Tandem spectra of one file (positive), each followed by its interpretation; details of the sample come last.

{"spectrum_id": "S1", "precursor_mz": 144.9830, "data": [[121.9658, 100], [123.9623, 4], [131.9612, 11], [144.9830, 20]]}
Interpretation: Likely inorganic or metal-containing ion. Confidence 0.80. RT = 590 s

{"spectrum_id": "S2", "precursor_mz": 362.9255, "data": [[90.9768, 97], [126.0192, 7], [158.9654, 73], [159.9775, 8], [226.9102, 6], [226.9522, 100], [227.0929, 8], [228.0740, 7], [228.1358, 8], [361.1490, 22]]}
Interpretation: Likely inorganic or metal-containing ion. Confidence 0.80. RT = 590 s

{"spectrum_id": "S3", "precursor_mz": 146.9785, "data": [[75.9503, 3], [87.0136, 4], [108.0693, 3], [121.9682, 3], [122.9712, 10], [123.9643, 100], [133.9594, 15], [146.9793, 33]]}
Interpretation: Likely inorganic or metal-containing ion. Confidence 0.80. RT = 591 s

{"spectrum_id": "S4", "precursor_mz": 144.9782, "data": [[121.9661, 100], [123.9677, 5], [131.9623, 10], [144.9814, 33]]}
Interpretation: Likely inorganic or metal-containing ion. Confidence 0.80. RT = 592 s

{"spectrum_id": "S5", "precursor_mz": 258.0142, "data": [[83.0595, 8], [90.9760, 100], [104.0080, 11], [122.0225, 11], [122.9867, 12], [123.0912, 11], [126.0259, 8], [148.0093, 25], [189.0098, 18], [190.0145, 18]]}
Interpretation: Likely inorganic or metal-containing ion. A better scan would help confirm this. Confidence 0.68. RT = 593 s

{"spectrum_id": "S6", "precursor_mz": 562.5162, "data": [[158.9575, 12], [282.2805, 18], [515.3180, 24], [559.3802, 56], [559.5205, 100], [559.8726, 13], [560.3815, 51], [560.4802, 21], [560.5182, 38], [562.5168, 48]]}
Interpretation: Ion formula probably C36H68NO3+. A better scan would help confirm this. Some main peaks are unassigned, so the spectrum may be mixed. RT = 602 s

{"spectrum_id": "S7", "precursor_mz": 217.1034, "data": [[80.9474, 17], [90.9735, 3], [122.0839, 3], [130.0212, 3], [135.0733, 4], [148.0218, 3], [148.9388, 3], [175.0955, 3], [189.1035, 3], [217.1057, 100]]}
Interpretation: Likely inorganic or metal-containing ion. A better scan would help confirm this. Confidence 0.64. RT = 603 s

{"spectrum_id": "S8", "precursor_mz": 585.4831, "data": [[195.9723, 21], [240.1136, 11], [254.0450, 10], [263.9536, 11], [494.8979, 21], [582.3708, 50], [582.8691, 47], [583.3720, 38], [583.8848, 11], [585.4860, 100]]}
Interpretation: Ion formula probably C36H66NaO4+. A better scan would help confirm this. Some main peaks are unassigned, so the spectrum may be mixed. RT = 605 s

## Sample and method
Species: Homo sapiens
Mass spectrometer: impact
Study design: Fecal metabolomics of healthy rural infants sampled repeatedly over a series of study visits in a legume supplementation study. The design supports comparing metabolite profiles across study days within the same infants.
Sample metadata: time: day 6; material: feces; extract: ethanol-water (9:1); method: C18 reverse phase, ESI positive, Maxis Impact HD; clinical group: healthy
Title: Malawi Legume Study
